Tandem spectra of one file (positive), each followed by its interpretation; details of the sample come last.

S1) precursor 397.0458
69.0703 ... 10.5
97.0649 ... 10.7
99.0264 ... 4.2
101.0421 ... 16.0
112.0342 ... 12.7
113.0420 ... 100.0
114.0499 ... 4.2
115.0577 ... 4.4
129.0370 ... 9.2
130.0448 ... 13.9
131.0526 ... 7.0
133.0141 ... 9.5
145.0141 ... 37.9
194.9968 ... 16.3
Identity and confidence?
Low-mass fragments fit 97.0649 C6H9O+, 69.0703 C5H9+. Tentative formulas, best first: C14H13N4O8S+, score 0.23. Observed at 8.3 min.

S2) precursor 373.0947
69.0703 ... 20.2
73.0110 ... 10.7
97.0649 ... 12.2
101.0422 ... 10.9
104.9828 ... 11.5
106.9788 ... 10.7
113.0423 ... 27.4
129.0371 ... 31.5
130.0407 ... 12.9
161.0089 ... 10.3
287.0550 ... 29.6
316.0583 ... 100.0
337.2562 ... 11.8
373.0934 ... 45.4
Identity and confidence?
Low-mass fragments fit 97.0649 C6H9O+, 69.0703 C5H9+. Observed at 8.4 min.

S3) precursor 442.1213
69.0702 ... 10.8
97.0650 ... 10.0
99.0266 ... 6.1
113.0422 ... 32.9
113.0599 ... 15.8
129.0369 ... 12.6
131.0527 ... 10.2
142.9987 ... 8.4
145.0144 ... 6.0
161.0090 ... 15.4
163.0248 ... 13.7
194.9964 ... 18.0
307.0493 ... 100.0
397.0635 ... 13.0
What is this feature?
Losses from the precursor: C2H7N to 397.0635. Low-mass fragments fit 113.0599 C6H9O2+, 97.0650 C6H9O+, 69.0702 C5H9+. Tentative formulas, best first: C16H28NO9S2+, score 0.12. Observed at 8.4 min.

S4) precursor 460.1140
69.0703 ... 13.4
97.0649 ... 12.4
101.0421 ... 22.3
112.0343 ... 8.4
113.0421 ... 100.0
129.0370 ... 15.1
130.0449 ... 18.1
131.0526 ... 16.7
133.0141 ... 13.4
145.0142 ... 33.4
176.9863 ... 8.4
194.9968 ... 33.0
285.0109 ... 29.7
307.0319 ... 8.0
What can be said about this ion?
Low-mass fragments fit 97.0649 C6H9O+, 69.0703 C5H9+. Observed at 8.4 min.

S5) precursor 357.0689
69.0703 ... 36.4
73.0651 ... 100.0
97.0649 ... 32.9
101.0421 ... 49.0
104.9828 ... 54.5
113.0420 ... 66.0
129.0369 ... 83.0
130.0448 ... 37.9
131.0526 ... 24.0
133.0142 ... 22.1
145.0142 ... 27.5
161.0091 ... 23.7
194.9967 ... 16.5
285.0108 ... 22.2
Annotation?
Low-mass fragments fit 97.0649 C6H9O+, 73.0651 C4H9O+, 69.0703 C5H9+. Tentative formulas, best first: C13H17N4O4S2+, score 0.48. Observed at 8.4 min.

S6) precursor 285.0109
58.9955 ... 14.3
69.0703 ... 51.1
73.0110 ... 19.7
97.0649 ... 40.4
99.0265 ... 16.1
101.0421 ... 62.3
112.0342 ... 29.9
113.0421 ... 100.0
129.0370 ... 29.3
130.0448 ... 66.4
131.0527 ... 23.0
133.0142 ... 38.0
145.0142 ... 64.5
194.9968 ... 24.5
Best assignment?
Low-mass fragments fit 69.0703 C5H9+. Observed at 8.4 min.

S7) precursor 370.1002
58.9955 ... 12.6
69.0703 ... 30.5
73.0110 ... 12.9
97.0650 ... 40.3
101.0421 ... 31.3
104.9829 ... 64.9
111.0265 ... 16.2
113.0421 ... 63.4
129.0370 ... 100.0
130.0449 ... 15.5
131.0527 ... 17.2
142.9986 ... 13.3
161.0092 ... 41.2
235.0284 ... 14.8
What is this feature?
Low-mass fragments fit 97.0650 C6H9O+, 69.0703 C5H9+. Observed at 8.4 min.

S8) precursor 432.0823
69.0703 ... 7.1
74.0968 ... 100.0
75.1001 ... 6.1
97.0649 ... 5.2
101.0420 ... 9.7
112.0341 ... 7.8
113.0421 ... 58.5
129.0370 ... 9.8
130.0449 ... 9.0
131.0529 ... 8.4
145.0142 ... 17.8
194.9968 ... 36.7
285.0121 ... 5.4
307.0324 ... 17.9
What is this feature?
Low-mass fragments fit 97.0649 C6H9O+, 74.0968 C4H12N+, 69.0703 C5H9+. Observed at 8.4 min.

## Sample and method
Mass spectrometer: Q Exactive
Study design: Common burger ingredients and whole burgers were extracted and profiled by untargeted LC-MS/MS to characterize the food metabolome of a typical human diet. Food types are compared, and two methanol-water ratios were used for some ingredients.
Material: Onions
Method: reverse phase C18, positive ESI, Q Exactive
Extract: methanol-water 4:1
Data set: Burger ingredients common human diet
